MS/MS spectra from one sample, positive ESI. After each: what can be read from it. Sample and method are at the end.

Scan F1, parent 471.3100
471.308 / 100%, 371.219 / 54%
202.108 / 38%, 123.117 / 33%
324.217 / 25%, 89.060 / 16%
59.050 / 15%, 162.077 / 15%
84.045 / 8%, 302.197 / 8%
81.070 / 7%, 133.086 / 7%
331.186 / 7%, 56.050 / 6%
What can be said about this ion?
By mass alone: 123.117 C9H15+, 89.060 C4H9O2+, 84.045 C4H6NO+, 81.070 C6H9+, 59.050 C3H7O+, 56.050 C3H6N+. Eluted at 3.0 min.

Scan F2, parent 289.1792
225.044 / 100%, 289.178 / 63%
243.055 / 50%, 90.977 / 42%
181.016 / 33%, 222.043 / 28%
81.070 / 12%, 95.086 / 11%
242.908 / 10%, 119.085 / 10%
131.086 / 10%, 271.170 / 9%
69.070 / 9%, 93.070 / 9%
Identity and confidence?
By mass alone: 131.086 C10H11+, 119.085 C9H11+, 95.086 C7H11+, 93.070 C7H9+, 81.070 C6H9+, 69.070 C5H9+. Eluted at 3.0 min.

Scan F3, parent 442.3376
59.050 / 100% <C3H7O+>, 117.091 / 41% <C6H13O2+>
175.133 / 16% <C9H19O3+>, 57.034 / 12% <C3H5O+>
133.065 / 7% <C9H9O+>, 89.060 / 7% <C4H9O2+ from *COC(C)CO>
115.075 / 6% <C6H11O2+>, 233.175 / 5% <C12H25O4+>
133.086 / 5% <C6H13O3+>
Which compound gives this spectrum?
[M+NH4]+ of C21H44O8, probably PPG (7), CC(O)COC(C)COC(C)COC(C)COC(C)COC(C)COC(C)CO. Likely class: Organooxygen compounds. Eluted at 3.0 min.
Possible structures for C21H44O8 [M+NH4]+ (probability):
PPG (7), CC(O)COC(C)COC(C)COC(C)COC(C)COC(C)COC(C)CO: 0.84
CC(O)COCC(C)OCC(C)OCC(C)OCC(C)OCC(C)OCC(C)O: 0.03
none of these: 0.13

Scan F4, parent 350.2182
202.107 / 100% <C9H16NO4+>, 143.094 / 90%
101.060 / 65% <C5H9O2+>, 243.147 / 57%
285.124 / 51%, 250.156 / 50% <C15H22O3+•>
123.117 / 50% <C9H15+>, 216.124 / 39% <C10H18NO4+>
81.070 / 38% <C6H9+>, 145.050 / 36% <C6H9O4+>
84.081 / 29%, 93.070 / 15% <C7H9+>
99.044 / 15% <C5H7O2+>, 121.065 / 14% <C8H9O+>
Which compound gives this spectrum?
The ion is C16H32NO7+. A better scan would help confirm this. Eluted at 2.9 min.

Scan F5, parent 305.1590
69.034 / 100% <C4H5O+>, 115.075 / 98% <C6H11O2+>
101.060 / 84% <C5H9O2+>, 83.049 / 64% <C5H7O+>
87.044 / 58% <C4H7O2+>, 59.050 / 35% <C3H7O+>
55.055 / 30% <C4H7+>, 119.070 / 21% <C5H11O3+>
73.065 / 15% <C4H9O+>, 105.055 / 10% <C4H9O3+>
133.086 / 10% <C6H13O3+>, 169.086 / 6% <C9H13O3+>
155.070 / 5% <C8H11O3+>
What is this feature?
Ion C14H25O7+, likely [M+H]+ of C14H24O7; structure open. Eluted at 2.9 min.

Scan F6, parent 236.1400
142.123 / 100% <C8H16NO+ loss of C3H7ClO>, 236.142 / 90% <C11H23ClNO2+ precursor>
136.053 / 81% <C5H11ClNO+>, 96.021 / 10% <C2H7ClNO+>
123.117 / 9% <C9H15+>, 180.079 / 6% <C7H15ClNO2+ loss of C4H8>
Annotation?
Ion formula probably C11H23ClNO2+. A better scan would help confirm this. Eluted at 2.9 min.
Possible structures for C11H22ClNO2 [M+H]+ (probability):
CC1(C)CC(O)CC(C)(C)N1OCCCl (in silico): 0.10
none of these: 0.90

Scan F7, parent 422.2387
101.060 / 100% <C5H9O2+>, 187.097 / 68% <C9H15O4+>
87.044 / 31% <C4H7O2+>, 69.034 / 30% <C4H5O+>
59.050 / 26% <C3H7O+>, 422.233 / 11%
155.071 / 11% <C8H11O3+>, 173.081 / 9% <C8H13O4+>
119.070 / 8% <C5H11O3+>, 273.133 / 6% <C13H21O6+>
259.119 / 5% <C12H19O6+>, 251.089 / 5%
What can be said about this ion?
Ion formula probably C19H36NO9+. A better scan would help confirm this. Eluted at 3.0 min.

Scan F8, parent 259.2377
214.180 / 100% <C12H24NO2+ loss of C2H7N>, 179.143 / 59%
161.132 / 54%, 95.085 / 51% <C7H11+>
197.153 / 37%, 215.165 / 26%
81.070 / 22% <C6H9+>, 121.102 / 17% <C9H13+>
243.159 / 16%, 85.065 / 15% <C5H9O+>
133.102 / 14% <C10H13+>, 69.070 / 14% <C5H9+>
109.102 / 13% <C8H13+>, 83.086 / 8% <C6H11+>
Identity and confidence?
Ion C14H31N2O2+, likely [M+H]+ of C14H30N2O2; structure open. A better scan would help confirm this. Eluted at 3.0 min.

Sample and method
Source given for the study: environmental samples
Acquired on: Q Exactive
Preparation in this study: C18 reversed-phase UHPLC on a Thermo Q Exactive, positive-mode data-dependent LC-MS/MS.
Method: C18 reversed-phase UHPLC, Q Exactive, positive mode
Project: EMP 500 Metabolomics
